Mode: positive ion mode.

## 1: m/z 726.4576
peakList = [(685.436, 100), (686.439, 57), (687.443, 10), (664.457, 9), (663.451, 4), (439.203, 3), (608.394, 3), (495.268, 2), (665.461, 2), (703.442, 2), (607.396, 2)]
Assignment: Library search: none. Ranked ion formulas (unconfirmed): C42H64NO9+ (78% of fragment height). tR 6.4 min.

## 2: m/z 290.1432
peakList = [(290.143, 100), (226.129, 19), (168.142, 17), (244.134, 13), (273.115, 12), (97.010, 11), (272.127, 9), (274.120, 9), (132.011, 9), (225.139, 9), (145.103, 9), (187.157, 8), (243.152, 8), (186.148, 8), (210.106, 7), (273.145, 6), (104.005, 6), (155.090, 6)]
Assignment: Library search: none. No formula scored well. Losses from the precursor: NH3 to 273.115, CH2O2 + H2O to 226.129. tR 2.8 min.

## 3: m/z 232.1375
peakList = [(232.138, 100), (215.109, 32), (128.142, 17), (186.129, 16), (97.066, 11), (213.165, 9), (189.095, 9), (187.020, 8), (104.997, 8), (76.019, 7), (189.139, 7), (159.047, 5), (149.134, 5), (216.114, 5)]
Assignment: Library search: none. No formula scored well. Losses from the precursor: NH3 to 215.109. Small ions: 128.142 C8H18N+, 97.066 C6H9O+. tR 3.2 min.

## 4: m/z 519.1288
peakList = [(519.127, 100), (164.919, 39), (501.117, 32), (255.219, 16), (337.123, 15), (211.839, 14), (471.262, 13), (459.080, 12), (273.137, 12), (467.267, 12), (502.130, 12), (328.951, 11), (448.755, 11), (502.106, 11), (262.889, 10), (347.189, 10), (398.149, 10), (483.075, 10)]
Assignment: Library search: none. No formula scored well. Losses from the precursor: H2O to 501.117. tR 4.1 min.

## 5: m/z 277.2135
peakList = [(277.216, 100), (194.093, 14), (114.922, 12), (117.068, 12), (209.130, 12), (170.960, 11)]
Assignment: Ion formula probably C18H29O2+. A better scan would help confirm this. tR 4.6 min.

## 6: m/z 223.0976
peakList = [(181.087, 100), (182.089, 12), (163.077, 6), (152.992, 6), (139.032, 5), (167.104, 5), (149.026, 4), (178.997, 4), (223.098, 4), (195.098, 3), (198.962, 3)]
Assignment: C12H15O4+; most likely C12H14O4 as [M+H]+. No structure assigned. A better scan would help confirm this. (p = 0.91). tR 3.4 min.
Peak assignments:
- m/z 223.098 C12H15O4+ (precursor)
- m/z 181.087 C10H13O3+ (loss of C2H2O)

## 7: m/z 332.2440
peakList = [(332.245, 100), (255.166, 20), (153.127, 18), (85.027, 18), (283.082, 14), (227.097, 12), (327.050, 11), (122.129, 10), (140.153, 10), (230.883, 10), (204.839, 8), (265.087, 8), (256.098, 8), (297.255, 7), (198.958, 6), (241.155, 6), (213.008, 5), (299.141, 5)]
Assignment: Ion formula probably C17H34NO5+. This ion alone may not settle the call. tR 3.1 min.

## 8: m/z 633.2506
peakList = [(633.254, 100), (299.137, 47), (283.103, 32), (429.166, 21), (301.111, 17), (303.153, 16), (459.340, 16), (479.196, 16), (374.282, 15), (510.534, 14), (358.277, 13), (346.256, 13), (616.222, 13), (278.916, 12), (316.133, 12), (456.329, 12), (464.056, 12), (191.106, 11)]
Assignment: Ion formula probably C33H37N4O9+. The call may need more than this one scan. (p = 0.58). tR 3.7 min.
Peak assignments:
- m/z 633.254 C33H37N4O9+ (precursor)
- m/z 616.222 C33H34N3O9+ (loss of NH3)
- m/z 191.106 C12H15O2+

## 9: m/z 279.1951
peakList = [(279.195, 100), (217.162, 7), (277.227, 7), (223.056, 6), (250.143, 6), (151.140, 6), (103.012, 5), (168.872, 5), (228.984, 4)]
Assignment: Ion formula probably C15H28NaO3+. This ion alone may not settle the call. tR 4.2 min.

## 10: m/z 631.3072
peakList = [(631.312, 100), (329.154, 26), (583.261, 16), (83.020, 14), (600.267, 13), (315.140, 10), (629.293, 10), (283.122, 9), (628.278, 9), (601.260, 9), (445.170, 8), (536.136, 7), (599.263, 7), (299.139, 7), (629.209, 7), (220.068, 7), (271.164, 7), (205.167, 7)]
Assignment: Ion formula probably C33H44N4NaO7+. This ion alone may not settle the call. (p = 0.71). tR 3.3 min.
Peak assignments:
- m/z 631.312 C33H44N4NaO7+ (precursor)
- m/z 601.260 C31H38N4NaO7+ (loss of C2H6)
- m/z 600.267 C32H39N3NaO7+ (loss of CH5N)
- m/z 220.068 C8H11N3NaO3+

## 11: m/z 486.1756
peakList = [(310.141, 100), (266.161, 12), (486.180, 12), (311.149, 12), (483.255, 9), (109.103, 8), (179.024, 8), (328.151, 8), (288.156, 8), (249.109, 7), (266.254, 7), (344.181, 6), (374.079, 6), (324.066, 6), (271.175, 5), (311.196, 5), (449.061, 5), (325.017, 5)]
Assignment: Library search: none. No formula scored well. Losses from the precursor: C6H8O6 to 310.141. Small ions: 109.103 C8H13+. tR 3.0 min.

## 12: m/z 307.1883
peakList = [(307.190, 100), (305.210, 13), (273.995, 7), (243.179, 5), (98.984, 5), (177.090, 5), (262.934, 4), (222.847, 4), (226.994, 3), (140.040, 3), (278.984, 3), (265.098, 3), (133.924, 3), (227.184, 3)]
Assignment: Ion formula probably C18H27O4+. A better scan would help confirm this. tR 4.1 min.

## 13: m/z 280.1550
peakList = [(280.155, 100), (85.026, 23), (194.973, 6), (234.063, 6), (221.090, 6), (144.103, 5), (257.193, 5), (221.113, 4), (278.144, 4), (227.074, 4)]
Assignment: Ion formula probably C15H22NO4+. tR 2.3 min.

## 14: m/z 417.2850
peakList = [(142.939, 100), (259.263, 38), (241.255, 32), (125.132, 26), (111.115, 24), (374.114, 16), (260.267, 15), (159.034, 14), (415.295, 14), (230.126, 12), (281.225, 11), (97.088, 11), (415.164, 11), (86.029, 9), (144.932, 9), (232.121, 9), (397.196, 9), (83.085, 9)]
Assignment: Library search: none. No formula scored well. Losses from the precursor: C6H8O6 to 241.255. Small ions: 125.132 C9H17+, 111.115 C8H15+, 83.085 C6H11+. tR 3.5 min.

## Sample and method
Source: Homo sapiens
Mass spectrometer: maXis
Project: DrugMetabolism
Keywords: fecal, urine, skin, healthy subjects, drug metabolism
